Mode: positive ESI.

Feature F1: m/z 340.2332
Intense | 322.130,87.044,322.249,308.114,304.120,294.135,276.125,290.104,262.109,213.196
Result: Tentative composition C15H34NO7+. Another ion of the same compound would help confirm this. Observed at 240 s.

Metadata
Source given for the study: environmental samples
Acquired on: Q Exactive
Material: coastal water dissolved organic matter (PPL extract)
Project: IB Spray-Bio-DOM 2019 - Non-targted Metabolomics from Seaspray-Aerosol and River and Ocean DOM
